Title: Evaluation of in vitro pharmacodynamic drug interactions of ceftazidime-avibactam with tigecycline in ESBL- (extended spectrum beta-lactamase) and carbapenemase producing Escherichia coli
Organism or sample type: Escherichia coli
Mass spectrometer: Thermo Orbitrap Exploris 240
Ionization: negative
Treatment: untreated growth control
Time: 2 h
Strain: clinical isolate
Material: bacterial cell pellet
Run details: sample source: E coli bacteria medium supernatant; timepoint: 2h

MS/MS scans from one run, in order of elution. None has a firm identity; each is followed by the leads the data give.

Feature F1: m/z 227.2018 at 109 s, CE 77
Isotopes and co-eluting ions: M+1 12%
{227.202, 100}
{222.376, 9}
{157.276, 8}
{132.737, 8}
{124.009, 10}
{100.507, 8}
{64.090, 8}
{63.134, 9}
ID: Best ion formula, uncertain: C14H27O2-. This scan alone may not settle the call.

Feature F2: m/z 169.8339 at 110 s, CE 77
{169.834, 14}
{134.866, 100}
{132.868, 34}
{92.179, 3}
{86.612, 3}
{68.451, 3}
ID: Reads as inorganic or metal-containing ion. This scan alone may not settle the call.

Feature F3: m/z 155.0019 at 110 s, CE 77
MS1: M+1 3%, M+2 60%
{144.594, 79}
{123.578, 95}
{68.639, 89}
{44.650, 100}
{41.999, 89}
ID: Best ion formula, uncertain: C3H7O5S-. This scan alone may not settle the call. Much of the strong signal is not assigned to this ion.

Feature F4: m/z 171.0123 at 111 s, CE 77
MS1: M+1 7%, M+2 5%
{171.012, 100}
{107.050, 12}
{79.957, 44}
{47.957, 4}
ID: [M-H]- of C7H8O3S; a weak lead is p-Toluenesulfonic acid, Cc1ccc(S(=O)(=O)O)cc1 or something close to it.
Ranked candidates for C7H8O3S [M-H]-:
  p-Toluenesulfonic acid, Cc1ccc(S(=O)(=O)O)cc1 0.48
  2-Methylbenzenesulfonic acid, Cc1ccccc1S(=O)(=O)O 0.10
  3-methylbenzenesulfonic acid, Cc1cccc(S(=O)(=O)O)c1 0.06
  none of these 0.36
Peak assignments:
  171.012 C7H7O3S- (precursor)
  107.050 C7H7O- (O2S lost)

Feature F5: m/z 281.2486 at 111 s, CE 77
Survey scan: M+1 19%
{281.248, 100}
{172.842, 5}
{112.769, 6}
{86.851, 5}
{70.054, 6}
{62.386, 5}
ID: Best ion formula, uncertain: C18H33O2-. This scan alone may not settle the call.

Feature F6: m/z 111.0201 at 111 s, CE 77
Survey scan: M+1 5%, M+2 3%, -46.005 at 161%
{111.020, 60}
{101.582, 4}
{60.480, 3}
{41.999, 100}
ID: Ion formula C4H3N2O2-; adduct and structure open. This scan alone may not settle the call.
Peak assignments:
  111.020 C4H3N2O2- (precursor)
  41.999 CNO- (C3H3NO lost)

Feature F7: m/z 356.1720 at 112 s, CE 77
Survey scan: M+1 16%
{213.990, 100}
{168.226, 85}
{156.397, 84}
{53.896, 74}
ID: Best ion formula, uncertain: C17H26NO7-. Another ion of the same compound would help confirm this. Much of the strong signal is not assigned to this ion.

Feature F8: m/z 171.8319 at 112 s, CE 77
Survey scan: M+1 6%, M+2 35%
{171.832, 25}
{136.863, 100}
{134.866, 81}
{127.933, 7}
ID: Reads as inorganic or metal-containing ion. This scan alone may not settle the call.

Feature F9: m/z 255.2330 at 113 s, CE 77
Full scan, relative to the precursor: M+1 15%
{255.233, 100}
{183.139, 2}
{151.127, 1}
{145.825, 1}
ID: Ion formula C16H31O2-; adduct and structure open. Possibly formed in the source.

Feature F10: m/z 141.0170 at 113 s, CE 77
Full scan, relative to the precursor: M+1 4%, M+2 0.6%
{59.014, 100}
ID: Best ion formula, uncertain: C4H6NaO4-. Another ion of the same compound would help confirm this.
Peak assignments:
  59.014 C2H3O2- (C2H3NaO2 lost)

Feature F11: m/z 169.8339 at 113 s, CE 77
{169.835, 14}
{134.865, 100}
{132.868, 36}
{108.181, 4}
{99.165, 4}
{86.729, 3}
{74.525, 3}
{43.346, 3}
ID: Reads as inorganic or metal-containing ion. This scan alone may not settle the call.

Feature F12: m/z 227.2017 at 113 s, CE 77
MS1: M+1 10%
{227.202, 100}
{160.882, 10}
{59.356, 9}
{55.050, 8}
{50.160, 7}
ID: Ion formula C14H27O2-; adduct and structure open. This scan alone may not settle the call.

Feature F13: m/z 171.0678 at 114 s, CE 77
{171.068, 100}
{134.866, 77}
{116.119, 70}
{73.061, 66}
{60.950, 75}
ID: Best ion formula, uncertain: C9H7N4-. This scan alone may not settle the call. The spectrum may be mixed.

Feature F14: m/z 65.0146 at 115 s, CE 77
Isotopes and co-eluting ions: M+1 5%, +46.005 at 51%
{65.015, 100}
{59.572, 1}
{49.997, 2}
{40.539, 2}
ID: Ion formula C3HN2-; adduct and structure open. This scan alone may not settle the call.

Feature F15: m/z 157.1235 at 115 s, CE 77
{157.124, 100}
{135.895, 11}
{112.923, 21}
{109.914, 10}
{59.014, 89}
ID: Likely formula C9H18O2 ([M-H]-, ion C9H17O2-). The spectrum may be mixed.
Ranked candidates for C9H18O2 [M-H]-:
  Heptyl acetate, CCCCCCCOC(C)=O 0.28
  none of these 0.72
Peak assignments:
  157.124 C9H17O2- (precursor)
  59.014 C2H3O2- (C7H14 lost)

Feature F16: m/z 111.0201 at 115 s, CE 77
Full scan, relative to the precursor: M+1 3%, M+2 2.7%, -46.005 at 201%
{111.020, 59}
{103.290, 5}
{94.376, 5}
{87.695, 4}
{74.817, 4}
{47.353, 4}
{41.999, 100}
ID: Ion formula C4H3N2O2-; adduct and structure open. This scan alone may not settle the call.
Peak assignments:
  111.020 C4H3N2O2- (precursor)
  41.999 CNO- (C3H3NO lost)

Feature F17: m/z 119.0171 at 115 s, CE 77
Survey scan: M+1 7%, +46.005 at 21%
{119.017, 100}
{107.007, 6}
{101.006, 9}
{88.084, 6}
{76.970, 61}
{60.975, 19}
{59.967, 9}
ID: Best ion formula, uncertain: C4H7O2S-.
Peak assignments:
  119.017 C4H7O2S- (precursor)
  101.006 C4H5OS- (H2O lost)
  76.970 CHO2S- (C3H6 lost)
  60.975 CHOS- (C3H6O lost)

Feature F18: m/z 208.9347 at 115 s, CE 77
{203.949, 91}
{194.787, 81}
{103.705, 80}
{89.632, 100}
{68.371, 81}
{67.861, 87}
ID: Best ion formula, uncertain: C2H6ClO5S2-. Another ion of the same compound would help confirm this. Much of the strong signal is not assigned to this ion.

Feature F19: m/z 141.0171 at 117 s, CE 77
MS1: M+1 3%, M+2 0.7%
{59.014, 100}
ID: Best ion formula, uncertain: C4H6NaO4-. Another ion of the same compound would help confirm this.
Peak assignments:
  59.014 C2H3O2- (C2H3NaO2 lost)

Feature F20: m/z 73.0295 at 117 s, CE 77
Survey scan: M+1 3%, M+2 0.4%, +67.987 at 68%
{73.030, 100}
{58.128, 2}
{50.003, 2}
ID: Ion formula C3H5O2-; adduct and structure open. This scan alone may not settle the call.

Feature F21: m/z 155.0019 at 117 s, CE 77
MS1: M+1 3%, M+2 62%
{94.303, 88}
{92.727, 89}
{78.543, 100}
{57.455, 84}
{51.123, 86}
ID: Best ion formula, uncertain: C3H7O5S-. This scan alone may not settle the call. Much of the strong signal is not assigned to this ion.

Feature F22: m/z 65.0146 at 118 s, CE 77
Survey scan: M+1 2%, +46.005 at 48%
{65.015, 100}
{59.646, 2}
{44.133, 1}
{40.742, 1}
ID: Ion formula C3HN2-; adduct and structure open. This scan alone may not settle the call.

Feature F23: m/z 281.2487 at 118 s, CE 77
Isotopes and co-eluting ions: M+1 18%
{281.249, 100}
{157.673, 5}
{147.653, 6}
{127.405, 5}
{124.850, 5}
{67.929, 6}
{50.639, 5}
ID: Best ion formula, uncertain: C18H33O2-. This scan alone may not settle the call.

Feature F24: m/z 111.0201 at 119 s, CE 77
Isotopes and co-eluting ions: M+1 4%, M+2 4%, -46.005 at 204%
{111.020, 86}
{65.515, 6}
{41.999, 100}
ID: Ion formula C4H3N2O2-; adduct and structure open. This scan alone may not settle the call.
Peak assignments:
  111.020 C4H3N2O2- (precursor)
  41.999 CNO- (C3H3NO lost)

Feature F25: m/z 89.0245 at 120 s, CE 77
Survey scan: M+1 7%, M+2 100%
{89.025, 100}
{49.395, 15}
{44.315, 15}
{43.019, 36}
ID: Ion formula C3H5O3-; adduct and structure open. This scan alone may not settle the call.
Peak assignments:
  89.025 C3H5O3- (precursor)
  43.019 C2H3O- (CH2O2 lost)

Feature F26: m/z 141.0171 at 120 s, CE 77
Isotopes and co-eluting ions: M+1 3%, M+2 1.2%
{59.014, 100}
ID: Best ion formula, uncertain: C4H6NaO4-. Another ion of the same compound would help confirm this.
Peak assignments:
  59.014 C2H3O2- (C2H3NaO2 lost)

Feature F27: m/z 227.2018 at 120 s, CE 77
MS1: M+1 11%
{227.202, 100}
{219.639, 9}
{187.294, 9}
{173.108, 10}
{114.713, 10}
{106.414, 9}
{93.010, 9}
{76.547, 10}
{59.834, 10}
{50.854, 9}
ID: Ion formula C14H27O2-; adduct and structure open. This scan alone may not settle the call.

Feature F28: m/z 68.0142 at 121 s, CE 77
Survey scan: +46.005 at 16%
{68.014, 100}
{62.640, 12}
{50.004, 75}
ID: Likely formula C3H3NO ([M-H]-, ion C3H2NO-). This scan alone may not settle the call.
Peak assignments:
  68.014 C3H2NO- (precursor)
  50.004 C3N- (H2O lost)

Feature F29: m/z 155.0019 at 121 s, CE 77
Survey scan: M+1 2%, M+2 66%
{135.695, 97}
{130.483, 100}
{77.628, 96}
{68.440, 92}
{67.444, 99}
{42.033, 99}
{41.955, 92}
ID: Best ion formula, uncertain: C3H7O5S-. This scan alone may not settle the call. Much of the strong signal is not assigned to this ion.

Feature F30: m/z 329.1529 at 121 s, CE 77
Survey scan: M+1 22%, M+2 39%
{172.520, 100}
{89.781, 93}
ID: Ion formula C17H26ClO4-; adduct and structure open. Another ion of the same compound would help confirm this. Much of the strong signal is not assigned to this ion.

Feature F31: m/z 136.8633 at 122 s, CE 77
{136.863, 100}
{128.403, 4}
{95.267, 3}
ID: Reads as inorganic or metal-containing ion. This scan alone may not settle the call.

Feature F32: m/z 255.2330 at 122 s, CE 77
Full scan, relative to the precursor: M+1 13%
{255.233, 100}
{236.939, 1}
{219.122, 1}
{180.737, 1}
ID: Ion formula C16H31O2-; adduct and structure open. This scan alone may not settle the call.

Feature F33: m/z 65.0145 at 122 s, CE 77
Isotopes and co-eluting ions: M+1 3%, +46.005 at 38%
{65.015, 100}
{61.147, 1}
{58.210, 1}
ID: Ion formula C3HN2-; adduct and structure open. This scan alone may not settle the call.

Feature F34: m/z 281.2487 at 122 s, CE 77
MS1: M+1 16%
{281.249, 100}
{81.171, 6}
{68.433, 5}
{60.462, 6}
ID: Ion formula C18H33O2-; adduct and structure open. This scan alone may not settle the call.
